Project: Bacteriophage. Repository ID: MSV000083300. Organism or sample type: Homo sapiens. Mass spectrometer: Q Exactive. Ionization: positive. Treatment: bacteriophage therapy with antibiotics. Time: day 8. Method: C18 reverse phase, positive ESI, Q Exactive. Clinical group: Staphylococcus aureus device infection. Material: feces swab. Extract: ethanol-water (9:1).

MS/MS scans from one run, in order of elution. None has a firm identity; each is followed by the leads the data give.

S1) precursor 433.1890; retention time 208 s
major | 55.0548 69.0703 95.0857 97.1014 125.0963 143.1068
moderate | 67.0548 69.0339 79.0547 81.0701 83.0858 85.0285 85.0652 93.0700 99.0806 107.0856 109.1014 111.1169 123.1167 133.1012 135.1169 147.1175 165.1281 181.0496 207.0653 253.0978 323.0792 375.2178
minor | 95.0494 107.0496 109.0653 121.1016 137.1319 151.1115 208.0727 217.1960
Formula candidates: C22H30N2O5P+, score 0.61. The first would be C22H29N2O5P as [M+H]+. Assuming C22H30N2O5P+: main product ions: 323.0792 C14H16N2O5P+, 253.0978 C15H13N2O2+, 217.1960 C16H25+, 208.0727 C7H15NO4P+, 165.1281 C11H17O+, 151.1115 C10H15O+, 147.1175 C11H15+, 143.1068 C8H15O2+, 137.1319 C10H17+, 135.1169 C10H15+, 133.1012 C10H13+, 125.0963 C8H13O+, 123.1167 C9H15+, 121.1016 C9H13+, 111.1169 C8H15+, 109.1014 C8H13+, 109.0653 C7H9O+, 107.0856 C8H11+, 107.0496 C7H7O+, 99.0806 C6H11O+, 97.1014 C7H13+, 95.0857 C7H11+, 95.0494 C6H7O+, 93.0700 C7H9+, 85.0652 C5H9O+, 85.0285 C4H5O2+, 83.0858 C6H11+, 81.0701 C6H9+, 79.0547 C6H7+, 69.0703 C5H9+, 69.0339 C4H5O+, 67.0548 C5H7+, 55.0548 C4H7+. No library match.

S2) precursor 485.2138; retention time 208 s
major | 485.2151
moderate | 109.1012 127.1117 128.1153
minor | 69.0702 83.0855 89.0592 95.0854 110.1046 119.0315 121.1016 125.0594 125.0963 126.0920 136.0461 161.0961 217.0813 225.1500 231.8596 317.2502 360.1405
Ion formula C25H34NaO8+; adduct and structure open. This scan alone may not settle the call. Estimated probability 0.94.
Assigned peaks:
69.0702 C5H9+
83.0855 C6H11+
89.0592 C4H9O2+
95.0854 C7H11+
109.1012 C8H13+
121.1016 C9H13+
125.0594 C7H9O2+
125.0963 C8H13O+
127.1117 C8H15O+
161.0961 C11H13O+
485.2151 C25H34NaO8+ (precursor)

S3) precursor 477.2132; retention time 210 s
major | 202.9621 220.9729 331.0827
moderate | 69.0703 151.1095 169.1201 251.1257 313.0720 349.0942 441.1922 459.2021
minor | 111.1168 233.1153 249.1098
Likely formula C20H38O9S ([M+Na]+, ion C20H38NaO9S+). Class: Fatty Acyls. Estimated probability 0.86.
Assigned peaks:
69.0703 C5H9+
151.1095 C8H16NaO+
169.1201 C8H18NaO2+
202.9621 C4H4NaO6S+
220.9729 C4H6NaO7S+
251.1257 C12H20NaO4+
331.0827 C12H20NaO7S+
349.0942 C12H22NaO8S+
459.2021 C20H36NaO8S+ (loss of H2O)

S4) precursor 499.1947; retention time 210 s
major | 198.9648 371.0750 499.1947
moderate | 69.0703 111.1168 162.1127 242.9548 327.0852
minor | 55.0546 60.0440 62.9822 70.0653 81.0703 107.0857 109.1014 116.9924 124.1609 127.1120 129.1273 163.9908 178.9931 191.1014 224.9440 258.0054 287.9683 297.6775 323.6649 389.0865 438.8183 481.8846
By mass alone: 162.1127 C7H16NO3+, 127.1120 C8H15O+, 111.1168 C8H15+, 70.0653 C4H8N+, 69.0703 C5H9+. Formula: undetermined. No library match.

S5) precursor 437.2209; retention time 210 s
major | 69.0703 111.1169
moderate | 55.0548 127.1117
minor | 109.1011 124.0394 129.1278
By mass alone: 127.1117 C8H15O+, 111.1169 C8H15+, 69.0703 C5H9+, 55.0548 C4H7+. Formula: undetermined. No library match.

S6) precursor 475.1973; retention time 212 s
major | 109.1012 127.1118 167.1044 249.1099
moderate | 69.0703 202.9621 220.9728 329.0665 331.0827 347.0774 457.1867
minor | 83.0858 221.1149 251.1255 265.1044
Tentative composition C20H36NaO9S+. Estimated probability 0.76.
Assigned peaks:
69.0703 C5H9+
109.1012 C8H13+
127.1118 C8H15O+
167.1044 C8H16NaO2+
202.9621 C4H4NaO6S+
220.9728 C4H6NaO7S+
249.1099 C12H18NaO4+
251.1255 C12H20NaO4+
329.0665 C12H18NaO7S+
331.0827 C12H20NaO7S+
347.0774 C12H20NaO8S+
457.1867 C20H34NaO8S+ (loss of H2O)

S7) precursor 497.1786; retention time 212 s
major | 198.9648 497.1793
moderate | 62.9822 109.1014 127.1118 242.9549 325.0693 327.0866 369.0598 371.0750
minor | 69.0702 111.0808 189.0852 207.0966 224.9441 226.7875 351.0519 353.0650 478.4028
By mass alone: 127.1118 C8H15O+, 109.1014 C8H13+. Formula: undetermined. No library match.

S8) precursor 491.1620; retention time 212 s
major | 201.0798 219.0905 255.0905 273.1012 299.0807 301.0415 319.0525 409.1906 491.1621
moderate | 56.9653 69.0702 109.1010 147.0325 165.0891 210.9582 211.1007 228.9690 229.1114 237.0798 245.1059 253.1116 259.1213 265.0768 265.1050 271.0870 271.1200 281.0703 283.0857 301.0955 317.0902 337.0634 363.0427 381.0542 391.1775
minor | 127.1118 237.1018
By mass alone: 127.1118 C8H15O+, 109.1010 C8H13+, 69.0702 C5H9+. Formula: undetermined. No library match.

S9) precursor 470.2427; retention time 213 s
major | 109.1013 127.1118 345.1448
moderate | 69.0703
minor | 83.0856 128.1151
Tentative composition C20H40NO9S+. Another ion of the same compound would help confirm this. Estimated probability 0.73.
Assigned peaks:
69.0703 C5H9+
109.1013 C8H13+
127.1118 C8H15O+

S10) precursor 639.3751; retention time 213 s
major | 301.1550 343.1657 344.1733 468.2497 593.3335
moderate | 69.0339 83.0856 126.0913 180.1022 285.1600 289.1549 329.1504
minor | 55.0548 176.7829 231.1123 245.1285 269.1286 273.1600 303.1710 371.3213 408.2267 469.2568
Tentative composition C35H51N4O7+. Class: Tetrapyrroles and derivatives. Estimated probability 0.77.
Assigned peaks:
55.0548 C4H7+
69.0339 C4H5O+
83.0856 C6H11+
126.0913 C7H12NO+
180.1022 C10H14NO2+
231.1123 C13H15N2O2+
245.1285 C14H17N2O2+
285.1600 C17H21N2O2+
289.1549 C16H21N2O3+
301.1550 C17H21N2O3+
329.1504 C18H21N2O4+
343.1657 C19H23N2O4+
344.1733 C19H24N2O4+•
468.2497 C26H34N3O5+
593.3335 C33H45N4O6+ (loss of C2H6O)

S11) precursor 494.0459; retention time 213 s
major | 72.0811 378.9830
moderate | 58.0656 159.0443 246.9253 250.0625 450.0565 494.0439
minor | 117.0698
By mass alone: 72.0811 C4H10N+, 58.0656 C3H8N+. Formula candidates: C18H18NNaO12P+, score 0.25. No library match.

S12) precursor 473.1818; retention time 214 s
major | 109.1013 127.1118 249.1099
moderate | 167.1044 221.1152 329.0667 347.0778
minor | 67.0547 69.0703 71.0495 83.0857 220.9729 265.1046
Likely formula C20H34O9S ([M+Na]+, ion C20H34NaO9S+). Estimated probability 0.84.
Assigned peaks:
69.0703 C5H9+
109.1013 C8H13+
127.1118 C8H15O+
167.1044 C8H16NaO2+
221.1152 C11H18NaO3+
249.1099 C12H18NaO4+
329.0667 C12H18NaO7S+
347.0778 C12H20NaO8S+
Structure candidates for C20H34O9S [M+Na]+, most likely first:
1,4-bis(2-acetylhexoxy)-1,4-dioxobutane-2-sulfonic acid, CCCCC(COC(=O)CC(C(=O)OCC(CCCC)C(C)=O)S(=O)(=O)O)C(C)=O (0.11)
1,4-bis(2-ethylhexanoyloxy)-1,4-dioxobutane-2-sulfonic acid, CCCCC(CC)C(=O)OC(=O)CC(C(=O)OC(=O)C(CC)CCCC)S(=O)(=O)O (0.06)
CCCCCCCC(=O)OC(=O)CC(C(=O)OC(=O)CCCCCCC)S(=O)(=O)O (in silico) (0.03)
other (0.80)

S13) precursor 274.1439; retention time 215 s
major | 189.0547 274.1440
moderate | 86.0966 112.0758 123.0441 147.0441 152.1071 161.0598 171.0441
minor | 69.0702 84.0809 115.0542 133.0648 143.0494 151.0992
Tentatively O=C(C=CC=Cc1ccc(O)c(O)c1)N1CCCCC1 (C16H19NO3, [M+H]+). Class: Piperidines. Estimated probability 0.66.
Assigned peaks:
69.0702 C5H9+
86.0966 C5H12N+
112.0758 C6H10NO+
123.0441 C7H7O2+
133.0648 C9H9O+
147.0441 C9H7O2+
152.1071 C9H14NO+
161.0598 C10H9O2+
171.0441 C11H7O2+
189.0547 C11H9O3+ (loss of C5H11N)
274.1440 C16H20NO3+ (precursor)
Structure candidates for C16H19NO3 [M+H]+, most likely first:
O=C(C=CC=Cc1ccc(O)c(O)c1)N1CCCCC1 (0.66)
other (0.34)

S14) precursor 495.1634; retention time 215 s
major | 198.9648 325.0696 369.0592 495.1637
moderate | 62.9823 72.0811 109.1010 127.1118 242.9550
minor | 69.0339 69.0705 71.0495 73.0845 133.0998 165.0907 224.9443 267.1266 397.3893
By mass alone: 127.1118 C8H15O+, 109.1010 C8H13+, 72.0811 C4H10N+, 69.0339 C4H5O+. Formula: undetermined. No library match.

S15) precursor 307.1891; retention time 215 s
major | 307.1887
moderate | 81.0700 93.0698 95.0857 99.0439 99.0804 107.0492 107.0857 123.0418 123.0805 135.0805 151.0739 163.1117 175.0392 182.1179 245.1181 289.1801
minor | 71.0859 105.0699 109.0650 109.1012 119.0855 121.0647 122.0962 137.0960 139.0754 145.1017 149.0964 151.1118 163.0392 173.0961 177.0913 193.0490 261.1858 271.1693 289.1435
Mass differences fit 2 H2O to 271.1693. By mass alone: 163.1117 C11H15O+, 151.1118 C10H15O+, 149.0964 C10H13O+, 145.1017 C11H13+, 137.0960 C9H13O+, 135.0805 C9H11O+, 123.0805 C8H11O+, 122.0962 C8H12N+, 121.0647 C8H9O+, 119.0855 C9H11+, 109.1012 C8H13+, 109.0650 C7H9O+, 107.0857 C8H11+, 107.0492 C7H7O+, 105.0699 C8H9+, 99.0804 C6H11O+, 99.0439 C5H7O2+, 95.0857 C7H11+, 93.0698 C7H9+, 81.0700 C6H9+, 71.0859 C5H11+. Formula: undetermined. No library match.

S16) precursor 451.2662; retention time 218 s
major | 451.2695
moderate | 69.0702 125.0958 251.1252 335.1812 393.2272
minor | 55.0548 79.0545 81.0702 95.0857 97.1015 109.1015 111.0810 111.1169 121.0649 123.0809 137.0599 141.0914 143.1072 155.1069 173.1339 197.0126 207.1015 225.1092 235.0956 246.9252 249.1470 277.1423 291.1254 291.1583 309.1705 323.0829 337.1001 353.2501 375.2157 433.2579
Tentative composition C23H40NaO7+. This scan alone may not settle the call. Estimated probability 0.78.
Assigned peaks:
55.0548 C4H7+
69.0702 C5H9+
79.0545 C6H7+
81.0702 C6H9+
95.0857 C7H11+
97.1015 C7H13+
109.1015 C8H13+
111.0810 C7H11O+
111.1169 C8H15+
121.0649 C8H9O+
123.0809 C8H11O+
125.0958 C8H13O+
137.0599 C8H9O2+
141.0914 C8H13O2+
143.1072 C8H15O2+
155.1069 C9H15O2+
207.1015 C12H15O3+
225.1092 C10H18NaO4+
249.1470 C13H22NaO3+
251.1252 C12H20NaO4+
309.1705 C17H25O5+
451.2695 C23H40NaO7+ (precursor)
